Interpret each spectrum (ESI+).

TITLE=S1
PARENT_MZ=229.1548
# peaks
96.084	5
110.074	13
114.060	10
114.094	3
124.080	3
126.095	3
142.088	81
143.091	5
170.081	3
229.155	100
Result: [M]+ of C11H21N2O3; best candidate, uncertain: Tmap, CC(C(=O)N1CCCC1C(=O)[O-])[N+](C)(C)C. Estimated probability 0.68. Eluted at 0.3 min.
Chance of each structure: Tmap, CC(C(=O)N1CCCC1C(=O)[O-])[N+](C)(C)C as [M]+: 0.68 | C[N+](C)(C)CCC(=O)N1CCCC1C(=O)O as [M]+ (in silico): 0.03 | none of these: 0.29

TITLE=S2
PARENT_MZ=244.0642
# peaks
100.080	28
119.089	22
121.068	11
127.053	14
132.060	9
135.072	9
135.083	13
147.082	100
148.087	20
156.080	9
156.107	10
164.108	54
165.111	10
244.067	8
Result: Mass differences fit SO3 to 164.108. Formula candidates: C10H14NO4S+ (score 0.37, explains 63%). Eluted at 0.5 min.

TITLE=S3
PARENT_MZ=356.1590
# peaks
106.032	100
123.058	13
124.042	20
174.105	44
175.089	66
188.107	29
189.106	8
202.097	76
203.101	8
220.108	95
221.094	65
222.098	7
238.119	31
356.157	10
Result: C19H22N3O4+; most likely C19H21N3O4 as [M+H]+. No structure assigned. Estimated probability 0.94. Eluted at 3.0 min.

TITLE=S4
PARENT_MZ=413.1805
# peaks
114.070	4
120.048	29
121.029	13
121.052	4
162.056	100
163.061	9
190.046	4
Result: Fragments: 162.056 C9H8NO2+, 121.029 C7H5O2+. Tentative composition C21H25N4O5+. Class: Benzene and substituted derivatives. Estimated probability 0.52. Eluted at 3.1 min.

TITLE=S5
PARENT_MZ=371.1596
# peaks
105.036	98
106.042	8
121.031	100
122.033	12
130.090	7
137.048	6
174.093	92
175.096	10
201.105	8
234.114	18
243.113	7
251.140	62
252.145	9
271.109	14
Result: Tentative composition C20H23N2O5+. This scan alone may not settle the call. Eluted at 3.8 min.

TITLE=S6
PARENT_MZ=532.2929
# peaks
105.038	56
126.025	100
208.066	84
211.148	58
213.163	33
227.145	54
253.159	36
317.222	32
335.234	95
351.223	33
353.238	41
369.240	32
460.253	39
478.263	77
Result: Mass differences fit 3 H2O to 478.263. C26H46NO8S+; most likely C26H45NO8S as [M+H]+. No structure assigned. Class: Steroids and steroid derivatives. Estimated probability 0.74. Eluted at 3.9 min.
Chance of each structure for C26H45NO8S [M+H]+: CC(CCC(=O)NCCS(=O)(=O)O)C1CCC2(O)C3C(O)CC4CC(O)CC(O)C4(C)C3CCC12C: 0.08 | CC(CCC(=O)NCCS(=O)(=O)O)C1CCC2C3C(O)CC4C(O)C(O)CCC4(C)C3CC(O)C12C: 0.07 | CCC12CCC(O)CC1C(O)C(O)C1C3CCC(C(C)CCC(=O)NCCS(=O)(=O)O)C3C(O)CC12: 0.04 | none of these: 0.81

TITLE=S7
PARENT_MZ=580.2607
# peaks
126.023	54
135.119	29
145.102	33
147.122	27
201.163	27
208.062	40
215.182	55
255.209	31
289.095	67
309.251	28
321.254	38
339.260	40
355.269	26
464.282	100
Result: Likely taurodeoxycholic acid 3-sulfate, CC(CCC(=O)NCCS(=O)(=O)O)C1CCC2C3CCC4CC(OS(=O)(=O)O)CCC4(C)C3CC(O)C12C or a close isomer (C26H45NO9S2, [M+H]+). Class: Steroids and steroid derivatives. Estimated probability 0.78. Eluted at 4.0 min.
Chance of each structure for C26H45NO9S2 [M+H]+: taurodeoxycholic acid 3-sulfate, CC(CCC(=O)NCCS(=O)(=O)O)C1CCC2C3CCC4CC(OS(=O)(=O)O)CCC4(C)C3CC(O)C12C: 0.22 | Taurochenodeoxycholic acid 3-sulfate, CC(CCC(=O)NCCS(=O)(=O)O)C1CCC2C3C(O)CC4CC(OS(=O)(=O)O)CCC4(C)C3CCC12C: 0.16 | none of these: 0.62

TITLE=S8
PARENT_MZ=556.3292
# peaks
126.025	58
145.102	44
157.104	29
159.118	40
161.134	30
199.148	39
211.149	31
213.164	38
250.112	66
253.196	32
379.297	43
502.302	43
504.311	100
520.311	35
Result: Mass differences fit 2 H2O to 520.311, 3 H2O to 502.302. Fragment formulas: 502.302 C29H44NO4S+, 379.297 C27H39O+, 250.112 C10H20NO4S+, 145.102 C11H13+. Composition C29H50NO7S+; not identified further. Class: Steroids and steroid derivatives. Estimated probability 0.98. Eluted at 4.4 min.

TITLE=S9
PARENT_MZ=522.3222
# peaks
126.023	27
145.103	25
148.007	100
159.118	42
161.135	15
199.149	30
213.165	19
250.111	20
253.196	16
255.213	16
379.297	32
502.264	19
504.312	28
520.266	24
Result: Mass differences fit H2O to 504.312. C29H48NO5S+; most likely C29H51NO7S as [M+H-2H2O]+. No structure assigned. Class: Steroids and steroid derivatives. Estimated probability 0.76. Eluted at 4.4 min.

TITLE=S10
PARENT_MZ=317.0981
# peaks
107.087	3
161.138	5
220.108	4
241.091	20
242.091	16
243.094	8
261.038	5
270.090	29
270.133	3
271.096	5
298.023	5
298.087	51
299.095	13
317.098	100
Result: Mass differences fit C4H8 to 261.038. Composition C15H18NaO6+; not identified further. Another ion of the same compound would help confirm this. Eluted at 5.4 min.

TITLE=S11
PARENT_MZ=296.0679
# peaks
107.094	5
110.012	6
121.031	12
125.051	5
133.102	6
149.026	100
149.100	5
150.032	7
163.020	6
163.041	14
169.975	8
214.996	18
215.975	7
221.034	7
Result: C18H11NNaO2+; most likely C18H11NO2 as [M+Na]+. No structure assigned. Another ion of the same compound would help confirm this. Estimated probability 0.74. Eluted at 5.6 min.

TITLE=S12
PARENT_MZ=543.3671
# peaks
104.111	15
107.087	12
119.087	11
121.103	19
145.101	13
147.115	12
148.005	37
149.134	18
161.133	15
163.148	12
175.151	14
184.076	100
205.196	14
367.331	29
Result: Small ions: 149.134 C11H17+, 121.103 C9H13+, 107.087 C8H11+. Eluted at 5.8 min.

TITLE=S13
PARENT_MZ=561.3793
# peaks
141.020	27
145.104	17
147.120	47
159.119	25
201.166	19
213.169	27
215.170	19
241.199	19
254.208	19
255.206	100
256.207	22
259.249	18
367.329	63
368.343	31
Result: Tentative composition C33H53O7+. This scan alone may not settle the call. Much of the strong signal is not assigned to this ion. Eluted at 5.8 min.

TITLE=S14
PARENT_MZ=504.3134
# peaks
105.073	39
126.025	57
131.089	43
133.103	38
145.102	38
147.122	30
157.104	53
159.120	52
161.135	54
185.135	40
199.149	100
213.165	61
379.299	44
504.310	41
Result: Tentative composition C29H46NO4S+. May be an in-source fragment. Estimated probability 0.67. Eluted at 5.9 min.

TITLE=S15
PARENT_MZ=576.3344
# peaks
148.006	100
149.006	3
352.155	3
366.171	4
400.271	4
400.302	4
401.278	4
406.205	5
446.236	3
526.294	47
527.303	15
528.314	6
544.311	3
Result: Formula candidates: C32H50NO6S+ (score 0.17, explains 94%). Eluted at 6.0 min.

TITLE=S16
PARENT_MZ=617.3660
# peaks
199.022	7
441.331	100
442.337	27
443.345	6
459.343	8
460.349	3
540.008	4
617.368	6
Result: Mass differences fit C6H8O6 to 441.331. Tentative composition C33H54NaO9+. This scan alone may not settle the call. Estimated probability 0.73. Eluted at 6.3 min.

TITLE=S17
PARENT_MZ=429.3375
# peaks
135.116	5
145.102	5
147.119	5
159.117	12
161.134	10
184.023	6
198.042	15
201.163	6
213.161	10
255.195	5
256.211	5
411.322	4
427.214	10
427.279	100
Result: Composition C28H45O3+; not identified further. This scan alone may not settle the call. Much of the strong signal is not assigned to this ion. Eluted at 6.3 min.

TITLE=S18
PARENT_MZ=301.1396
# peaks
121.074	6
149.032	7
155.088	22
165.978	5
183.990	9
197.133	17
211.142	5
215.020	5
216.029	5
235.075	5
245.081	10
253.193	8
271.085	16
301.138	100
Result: Tentative composition C16H22NaO4+. This scan alone may not settle the call. Eluted at 6.3 min.

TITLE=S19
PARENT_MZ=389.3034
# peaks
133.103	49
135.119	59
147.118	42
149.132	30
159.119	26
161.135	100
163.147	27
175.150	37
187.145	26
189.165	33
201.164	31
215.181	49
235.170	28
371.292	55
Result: Mass differences fit H2O to 371.292. Composition C25H41O3+; not identified further. Class: Steroids and steroid derivatives. Estimated probability 1.00. Eluted at 6.4 min.
Chance of each structure for C25H42O4 [M+H-H2O]+: Methyl Deoxycholate, COC(=O)CCC(C)C1CCC2C3CCC4CC(O)CCC4(C)C3CC(O)C12C: 0.23 | COC1CCC2(C)C(CCC3C2CC(O)C2(C)C(C(C)CCC(=O)O)CCC32)C1: 0.03 | none of these: 0.74

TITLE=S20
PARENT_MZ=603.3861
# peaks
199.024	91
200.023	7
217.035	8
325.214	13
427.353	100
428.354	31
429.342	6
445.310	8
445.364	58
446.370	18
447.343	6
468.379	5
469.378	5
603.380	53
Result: Mass differences fit C6H8O6 to 427.353. Fragment formulas: 217.035 C8H9O7+, 199.024 C8H7O6+. C33H56NaO8+; most likely C33H56O8 as [M+Na]+. No structure assigned. Estimated probability 0.77. Eluted at 7.3 min.

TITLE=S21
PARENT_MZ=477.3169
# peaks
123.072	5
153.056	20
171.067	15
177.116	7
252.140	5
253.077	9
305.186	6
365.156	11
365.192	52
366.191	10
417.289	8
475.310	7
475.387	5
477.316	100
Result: C26H46NaO6+; most likely C26H46O6 as [M+Na]+. No structure assigned. This scan alone may not settle the call. Estimated probability 0.84. Eluted at 8.1 min.

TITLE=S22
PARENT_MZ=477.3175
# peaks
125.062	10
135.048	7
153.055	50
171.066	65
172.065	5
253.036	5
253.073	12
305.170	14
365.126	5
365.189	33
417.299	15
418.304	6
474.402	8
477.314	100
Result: Mass differences fit C2H4O2 to 417.299. Peaks explained: 365.189 C18H30NaO6+, 305.170 C16H26NaO4+, 171.066 C8H11O4+, 153.055 C8H9O3+. C26H46NaO6+; most likely C26H46O6 as [M+Na]+. No structure assigned. Estimated probability 0.88. Eluted at 8.1 min.
Chance of each structure for C26H46O6 [M+Na]+: CCCCC(CC)COC(=O)C1CCC(OC(C)=O)CC1C(=O)OCC(CC)CCCC (in silico): 0.06 | CCCCC(CC)COC(=O)C1CC(OC(C)=O)CC(C(=O)OCC(CC)CCCC)C1 (in silico): 0.04 | none of these: 0.90

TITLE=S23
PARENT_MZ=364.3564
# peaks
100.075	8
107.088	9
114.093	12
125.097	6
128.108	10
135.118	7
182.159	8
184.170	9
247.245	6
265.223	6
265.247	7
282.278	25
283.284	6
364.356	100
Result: Composition C24H46NO+; not identified further. This scan alone may not settle the call. Eluted at 8.2 min.

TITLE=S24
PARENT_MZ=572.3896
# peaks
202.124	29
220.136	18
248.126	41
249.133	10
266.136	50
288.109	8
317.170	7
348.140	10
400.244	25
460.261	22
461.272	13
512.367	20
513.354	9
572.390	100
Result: Mass differences fit C2H4O2 to 512.367. Tentative composition C32H55NNaO6+. Estimated probability 0.51. Eluted at 8.3 min.

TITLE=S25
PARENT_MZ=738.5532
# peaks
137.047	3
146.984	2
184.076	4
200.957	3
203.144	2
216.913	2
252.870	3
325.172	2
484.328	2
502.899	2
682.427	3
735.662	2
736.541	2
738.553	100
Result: Tentative composition C41H77N3O6P+. Another ion of the same compound would help confirm this. Estimated probability 0.67. Eluted at 8.5 min.

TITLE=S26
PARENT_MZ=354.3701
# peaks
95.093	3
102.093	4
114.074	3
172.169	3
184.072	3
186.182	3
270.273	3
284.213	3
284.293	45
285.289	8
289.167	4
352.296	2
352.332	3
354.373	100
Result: Assigned ions: 284.293 C18H38NO+, 172.169 C10H22NO+. Likely amylamine-C18:0, CCCCCCCCCCCCCCCCCC(=O)NCCCCC or a close isomer (C23H47NO, [M+H]+). Estimated probability 0.73. Eluted at 8.5 min.
Chance of each structure for C23H47NO [M+H]+: amylamine-C18:0, CCCCCCCCCCCCCCCCCC(=O)NCCCCC: 0.09 | N-dodecylundecanamide, CCCCCCCCCCCCNC(=O)CCCCCCCCCC: 0.05 | N-(3-methylbutyl)octadecanamide, CCCCCCCCCCCCCCCCCC(=O)NCCC(C)C: 0.05 | none of these: 0.81

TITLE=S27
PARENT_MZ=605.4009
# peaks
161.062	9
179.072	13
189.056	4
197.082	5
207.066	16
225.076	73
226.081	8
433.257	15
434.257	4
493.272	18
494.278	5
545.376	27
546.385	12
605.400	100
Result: Fragment formulas: 545.376 C31H54NaO6+, 493.272 C25H42NaO8+, 225.076 C11H13O5+. Tentative composition C33H58NaO8+. Estimated probability 0.67. Eluted at 8.6 min.

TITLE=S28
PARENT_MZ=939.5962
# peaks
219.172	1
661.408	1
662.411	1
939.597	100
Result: A weak lead: PI 42:6, C51H87O13P, [M+H]+. This scan alone may not settle the call. Estimated probability 0.68. Eluted at 8.6 min.

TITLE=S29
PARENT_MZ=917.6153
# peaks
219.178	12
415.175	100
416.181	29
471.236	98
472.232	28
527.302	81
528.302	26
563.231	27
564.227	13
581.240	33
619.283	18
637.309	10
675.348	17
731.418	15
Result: [M+H]+ of C56H84O10; best candidate, uncertain: CC(C)(C)c1cc(CCC(=O)OCC(CO)(COC(=O)CCc2cc(C(C)(C)C)c(O)c(C(C)(C)C)c2)COC(=O)CCc2cc(C(C)(C)C)c(O)c(C(C)(C)C)c2)cc(C(C)(C)C)c1O. This scan alone may not settle the call. Estimated probability 0.68. Eluted at 8.6 min.
Chance of each structure for C56H84O10 [M+H]+: CC(C)(C)c1cc(CCC(=O)OCC(CO)(COC(=O)CCc2cc(C(C)(C)C)c(O)c(C(C)(C)C)c2)COC(=O)CCc2cc(C(C)(C)C)c(O)c(C(C)(C)C)c2)cc(C(C)(C)C)c1O: 0.68 | none of these: 0.32

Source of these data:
Source given for the study: animalia
Instrument: maXis
Preparation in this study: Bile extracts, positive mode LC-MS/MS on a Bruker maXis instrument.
Method: positive mode LC-MS/MS, maXis
Material: bile
Data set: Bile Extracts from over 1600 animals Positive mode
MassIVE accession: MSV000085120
